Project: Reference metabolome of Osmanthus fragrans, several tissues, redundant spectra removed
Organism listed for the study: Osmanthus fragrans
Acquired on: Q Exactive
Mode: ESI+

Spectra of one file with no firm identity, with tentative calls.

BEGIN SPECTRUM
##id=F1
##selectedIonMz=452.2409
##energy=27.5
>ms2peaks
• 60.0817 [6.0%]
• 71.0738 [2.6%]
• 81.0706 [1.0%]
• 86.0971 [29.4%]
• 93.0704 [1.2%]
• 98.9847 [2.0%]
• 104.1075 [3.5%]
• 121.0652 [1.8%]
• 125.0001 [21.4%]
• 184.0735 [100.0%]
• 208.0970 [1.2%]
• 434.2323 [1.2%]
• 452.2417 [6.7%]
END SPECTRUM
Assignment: A weak lead: LPC 12:2;O, C20H38NO8P, [M+H]+.
Assigned peaks: 60.0817 C3H10N+; 86.0971 C5H12N+; 125.0001 C2H6O4P+; 184.0735 C5H15NO4P+; 452.2417 C20H39NO8P+ precursor

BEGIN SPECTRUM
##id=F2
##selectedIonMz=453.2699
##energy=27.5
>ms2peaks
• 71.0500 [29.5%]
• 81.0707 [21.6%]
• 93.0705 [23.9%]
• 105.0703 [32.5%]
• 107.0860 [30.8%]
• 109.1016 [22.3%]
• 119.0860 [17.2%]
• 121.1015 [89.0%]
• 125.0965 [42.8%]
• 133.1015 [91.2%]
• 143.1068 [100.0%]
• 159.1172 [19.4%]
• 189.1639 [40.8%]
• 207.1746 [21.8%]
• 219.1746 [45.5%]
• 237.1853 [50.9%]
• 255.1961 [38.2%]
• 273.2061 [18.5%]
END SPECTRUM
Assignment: Neutral losses: C6H12O6 to 273.2061. Fragments with one fitting formula: 159.1172 C12H15+, 143.1068 C8H15O2+, 133.1015 C10H13+, 125.0965 C8H13O+, 121.1015 C9H13+, 119.0860 C9H11+, 109.1016 C8H13+, 107.0860 C8H11+, 105.0703 C8H9+, 93.0705 C7H9+.

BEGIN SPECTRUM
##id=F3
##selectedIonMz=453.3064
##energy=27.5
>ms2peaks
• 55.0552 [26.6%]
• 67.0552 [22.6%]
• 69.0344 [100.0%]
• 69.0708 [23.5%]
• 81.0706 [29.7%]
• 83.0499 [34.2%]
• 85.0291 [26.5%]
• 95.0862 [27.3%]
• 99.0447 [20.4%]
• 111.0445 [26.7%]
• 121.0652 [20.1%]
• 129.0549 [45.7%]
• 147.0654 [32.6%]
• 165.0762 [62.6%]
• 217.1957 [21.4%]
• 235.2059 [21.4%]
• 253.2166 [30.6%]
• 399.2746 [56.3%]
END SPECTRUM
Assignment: Neutral losses: 3 H2O to 399.2746. Fragments with one fitting formula: 165.0762 C6H13O5+, 147.0654 C6H11O4+, 129.0549 C6H9O3+, 121.0652 C8H9O+, 111.0445 C6H7O2+, 99.0447 C5H7O2+, 95.0862 C7H11+, 85.0291 C4H5O2+, 83.0499 C5H7O+, 81.0706 C6H9+.

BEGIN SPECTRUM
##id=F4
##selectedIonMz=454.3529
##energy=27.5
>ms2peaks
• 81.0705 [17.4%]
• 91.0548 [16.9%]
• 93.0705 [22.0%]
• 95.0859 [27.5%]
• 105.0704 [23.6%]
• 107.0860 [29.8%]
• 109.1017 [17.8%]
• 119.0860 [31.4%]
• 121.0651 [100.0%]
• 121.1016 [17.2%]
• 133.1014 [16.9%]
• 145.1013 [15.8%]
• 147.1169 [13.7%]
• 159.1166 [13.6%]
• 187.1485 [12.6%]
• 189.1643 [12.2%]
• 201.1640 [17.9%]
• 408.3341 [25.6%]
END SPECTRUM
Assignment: Ion formula probably C26H48NO5+.
Assigned peaks: 81.0705 C6H9+; 91.0548 C7H7+; 93.0705 C7H9+; 95.0859 C7H11+; 105.0704 C8H9+; 107.0860 C8H11+; 109.1017 C8H13+; 119.0860 C9H11+; 121.0651 C8H9O+; 121.1016 C9H13+; 133.1014 C10H13+; 145.1013 C11H13+; 147.1169 C11H15+; 159.1166 C12H15+; 187.1485 C14H19+; 189.1643 C14H21+; 201.1640 C15H21+

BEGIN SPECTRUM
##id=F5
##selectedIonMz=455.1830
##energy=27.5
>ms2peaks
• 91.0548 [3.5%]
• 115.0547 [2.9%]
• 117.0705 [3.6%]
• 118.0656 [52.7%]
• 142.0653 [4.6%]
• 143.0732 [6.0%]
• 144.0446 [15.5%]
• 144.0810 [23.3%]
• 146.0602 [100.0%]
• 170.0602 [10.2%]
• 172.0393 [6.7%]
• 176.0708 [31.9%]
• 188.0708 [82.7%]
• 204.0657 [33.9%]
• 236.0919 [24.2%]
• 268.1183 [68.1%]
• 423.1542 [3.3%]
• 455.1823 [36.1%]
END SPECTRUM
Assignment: Fragments with one fitting formula: 144.0810 C10H10N+, 118.0656 C8H8N+.

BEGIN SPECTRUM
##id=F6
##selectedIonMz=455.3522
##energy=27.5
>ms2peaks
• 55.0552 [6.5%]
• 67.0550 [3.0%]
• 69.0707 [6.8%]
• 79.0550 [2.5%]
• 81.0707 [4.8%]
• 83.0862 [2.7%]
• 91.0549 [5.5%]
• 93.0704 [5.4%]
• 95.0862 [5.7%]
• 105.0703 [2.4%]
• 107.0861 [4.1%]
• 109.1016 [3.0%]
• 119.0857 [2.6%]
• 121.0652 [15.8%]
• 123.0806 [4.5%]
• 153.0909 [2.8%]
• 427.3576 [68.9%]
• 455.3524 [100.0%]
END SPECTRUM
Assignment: C30H47O3+; most likely C30H46O3 as [M+H]+. No structure assigned.
Chance of each structure for C30H46O3 [M+H]+: CC1C(O)=CC(=O)C2C3(C)CCC4(C)C5CC(C)(C)CCC5(C)CCC4(C)C3CCC12C=O, p=0.08; CC1C(=O)CC(=O)C2C1(C)CCC1C2(C)CCC2(C)C3CC(C)(C)CCC3(C)CCC12C=O, p=0.06; CC1C(=O)CCC2C3(C)CCC4(C)C5CC(C)(C)CCC5(C)CCC4(C)C3CC(=O)C12C=O, p=0.03; other, p=0.83
Assigned peaks: 55.0552 C4H7+; 67.0550 C5H7+; 69.0707 C5H9+; 81.0707 C6H9+; 91.0549 C7H7+; 93.0704 C7H9+; 95.0862 C7H11+; 107.0861 C8H11+; 109.1016 C8H13+; 121.0652 C8H9O+; 123.0806 C8H11O+; 153.0909 C9H13O2+; 427.3576 C29H47O2+ loss of CO; 455.3524 C30H47O3+ precursor

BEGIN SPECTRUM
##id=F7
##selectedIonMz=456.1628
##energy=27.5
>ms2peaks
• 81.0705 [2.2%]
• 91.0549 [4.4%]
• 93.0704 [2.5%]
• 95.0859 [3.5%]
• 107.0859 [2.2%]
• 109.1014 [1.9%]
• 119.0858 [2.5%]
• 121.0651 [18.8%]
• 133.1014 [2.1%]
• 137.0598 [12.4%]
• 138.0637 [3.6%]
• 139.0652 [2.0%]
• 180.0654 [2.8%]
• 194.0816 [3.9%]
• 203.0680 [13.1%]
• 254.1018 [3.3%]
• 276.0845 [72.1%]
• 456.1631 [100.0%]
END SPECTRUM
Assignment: Fragments with one fitting formula: 121.0651 C8H9O+, 91.0549 C7H7+. Tentative formulas, best first: C22H27NNaO8+ (score 0.15, explains 89%).

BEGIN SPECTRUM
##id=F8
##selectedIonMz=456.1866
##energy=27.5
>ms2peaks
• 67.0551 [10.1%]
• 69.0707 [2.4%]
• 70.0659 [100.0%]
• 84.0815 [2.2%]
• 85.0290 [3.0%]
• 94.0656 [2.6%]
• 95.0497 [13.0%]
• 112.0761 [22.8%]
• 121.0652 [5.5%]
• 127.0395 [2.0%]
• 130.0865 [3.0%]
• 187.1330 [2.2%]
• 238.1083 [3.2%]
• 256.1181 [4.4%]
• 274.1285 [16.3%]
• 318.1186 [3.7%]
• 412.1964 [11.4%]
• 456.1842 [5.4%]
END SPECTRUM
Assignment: Neutral losses: CO2 to 412.1964. Fragments with one fitting formula: 121.0652 C8H9O+, 112.0761 C6H10NO+, 95.0497 C6H7O+.

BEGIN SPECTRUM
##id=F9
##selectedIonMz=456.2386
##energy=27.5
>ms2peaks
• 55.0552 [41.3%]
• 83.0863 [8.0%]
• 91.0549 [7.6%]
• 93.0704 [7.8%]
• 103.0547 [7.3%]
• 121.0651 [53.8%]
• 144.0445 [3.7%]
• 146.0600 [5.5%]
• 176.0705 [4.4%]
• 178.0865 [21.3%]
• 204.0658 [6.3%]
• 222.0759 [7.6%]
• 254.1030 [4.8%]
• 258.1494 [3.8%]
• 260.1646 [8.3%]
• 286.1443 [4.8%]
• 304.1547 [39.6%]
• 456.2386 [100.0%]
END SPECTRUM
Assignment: Ion formula probably C26H34NO6+.
Assigned peaks: 55.0552 C4H7+; 83.0863 C6H11+; 91.0549 C7H7+; 93.0704 C7H9+; 103.0547 C8H7+; 121.0651 C8H9O+; 144.0445 C9H6NO+; 146.0600 C9H8NO+; 176.0705 C10H10NO2+; 178.0865 C10H12NO2+; 204.0658 C11H10NO3+; 222.0759 C11H12NO4+; 254.1030 C12H16NO5+; 258.1494 C16H20NO2+; 260.1646 C16H22NO2+; 286.1443 C17H20NO3+; 304.1547 C17H22NO4+; 456.2386 C26H34NO6+ precursor

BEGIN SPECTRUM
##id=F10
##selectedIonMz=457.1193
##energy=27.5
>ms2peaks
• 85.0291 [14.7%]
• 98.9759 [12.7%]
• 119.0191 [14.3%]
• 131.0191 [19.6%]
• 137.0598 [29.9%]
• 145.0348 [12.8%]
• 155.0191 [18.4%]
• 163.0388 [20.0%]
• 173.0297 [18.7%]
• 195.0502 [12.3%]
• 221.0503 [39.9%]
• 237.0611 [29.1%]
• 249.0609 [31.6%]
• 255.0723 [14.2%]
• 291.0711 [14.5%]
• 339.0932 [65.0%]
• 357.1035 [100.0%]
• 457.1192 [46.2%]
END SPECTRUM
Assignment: Fragments with one fitting formula: 85.0291 C4H5O2+.

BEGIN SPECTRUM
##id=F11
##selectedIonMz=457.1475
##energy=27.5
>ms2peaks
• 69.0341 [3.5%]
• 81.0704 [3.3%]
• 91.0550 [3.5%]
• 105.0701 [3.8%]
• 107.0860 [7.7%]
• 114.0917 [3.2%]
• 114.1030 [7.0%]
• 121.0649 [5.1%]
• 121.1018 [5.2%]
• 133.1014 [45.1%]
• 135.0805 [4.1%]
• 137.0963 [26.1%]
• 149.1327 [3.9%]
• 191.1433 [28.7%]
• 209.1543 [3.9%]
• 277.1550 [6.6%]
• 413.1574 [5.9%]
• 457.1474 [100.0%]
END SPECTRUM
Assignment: Neutral losses: CO2 to 413.1574. Fragments with one fitting formula: 149.1327 C11H17+, 137.0963 C9H13O+, 135.0805 C9H11O+, 133.1014 C10H13+, 121.1018 C9H13+, 121.0649 C8H9O+, 114.1030 C5H12N3+, 114.0917 C6H12NO+, 107.0860 C8H11+, 105.0701 C8H9+, 91.0550 C7H7+, 81.0704 C6H9+, 69.0341 C4H5O+. Tentative formulas, best first: C20H21N6O7+ (score 0.09, explains 97%).

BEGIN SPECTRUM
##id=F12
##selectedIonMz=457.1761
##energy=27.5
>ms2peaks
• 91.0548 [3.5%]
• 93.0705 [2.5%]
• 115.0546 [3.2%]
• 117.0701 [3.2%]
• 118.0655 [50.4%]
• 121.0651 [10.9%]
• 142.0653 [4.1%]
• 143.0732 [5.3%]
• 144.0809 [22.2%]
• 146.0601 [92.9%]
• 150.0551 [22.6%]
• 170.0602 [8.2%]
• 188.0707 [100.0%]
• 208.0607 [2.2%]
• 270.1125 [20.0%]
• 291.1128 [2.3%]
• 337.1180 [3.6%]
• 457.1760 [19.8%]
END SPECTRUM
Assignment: Ion formula probably C27H25N2O5+.
Assigned peaks: 118.0655 C8H8N+; 121.0651 C8H9O+; 142.0653 C10H8N+; 144.0809 C10H10N+; 146.0601 C9H8NO+; 150.0551 C8H8NO2+; 170.0602 C11H8NO+; 188.0707 C11H10NO2+; 270.1125 C16H16NO3+; 457.1760 C27H25N2O5+ precursor

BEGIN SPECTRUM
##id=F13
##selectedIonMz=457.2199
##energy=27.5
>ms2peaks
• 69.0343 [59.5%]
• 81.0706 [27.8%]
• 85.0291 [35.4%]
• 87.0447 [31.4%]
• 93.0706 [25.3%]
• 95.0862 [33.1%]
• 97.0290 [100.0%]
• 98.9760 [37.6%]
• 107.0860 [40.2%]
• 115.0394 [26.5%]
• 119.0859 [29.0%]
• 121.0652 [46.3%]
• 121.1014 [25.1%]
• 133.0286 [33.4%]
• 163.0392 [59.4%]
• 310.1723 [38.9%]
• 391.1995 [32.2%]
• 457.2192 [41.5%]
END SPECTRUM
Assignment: Fragments with one fitting formula: 121.1014 C9H13+, 121.0652 C8H9O+, 119.0859 C9H11+, 115.0394 C5H7O3+, 107.0860 C8H11+, 97.0290 C5H5O2+, 95.0862 C7H11+, 93.0706 C7H9+, 87.0447 C4H7O2+, 85.0291 C4H5O2+, 81.0706 C6H9+.

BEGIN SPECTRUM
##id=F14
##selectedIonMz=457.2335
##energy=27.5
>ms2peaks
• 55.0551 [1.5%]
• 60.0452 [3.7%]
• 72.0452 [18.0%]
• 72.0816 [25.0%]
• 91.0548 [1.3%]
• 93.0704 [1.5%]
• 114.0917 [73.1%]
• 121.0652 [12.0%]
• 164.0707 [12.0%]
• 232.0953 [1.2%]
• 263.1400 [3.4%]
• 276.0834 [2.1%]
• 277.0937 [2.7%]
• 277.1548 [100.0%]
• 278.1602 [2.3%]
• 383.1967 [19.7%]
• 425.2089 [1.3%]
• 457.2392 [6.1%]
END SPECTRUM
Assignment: Ion formula probably C25H33N2O6+.
Assigned peaks: 72.0452 C3H6NO+; 72.0816 C4H10N+; 114.0917 C6H12NO+; 121.0652 C8H9O+; 164.0707 C9H10NO2+; 277.1548 C15H21N2O3+; 383.1967 C22H27N2O4+ loss of C3H6O2; 457.2392 C25H33N2O6+ precursor

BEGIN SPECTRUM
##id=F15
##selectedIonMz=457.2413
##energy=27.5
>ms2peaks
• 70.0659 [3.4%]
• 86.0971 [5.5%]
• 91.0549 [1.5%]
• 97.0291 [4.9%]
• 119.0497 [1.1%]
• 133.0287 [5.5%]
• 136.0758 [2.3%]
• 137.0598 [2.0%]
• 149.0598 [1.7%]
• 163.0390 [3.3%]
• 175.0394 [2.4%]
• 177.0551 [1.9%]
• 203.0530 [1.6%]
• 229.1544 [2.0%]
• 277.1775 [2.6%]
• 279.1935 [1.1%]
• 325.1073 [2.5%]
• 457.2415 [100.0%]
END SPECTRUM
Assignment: Neutral losses: C6H12O6 to 277.1775. Fragments with one fitting formula: 136.0758 C8H10NO+, 97.0291 C5H5O2+, 91.0549 C7H7+, 86.0971 C5H12N+.
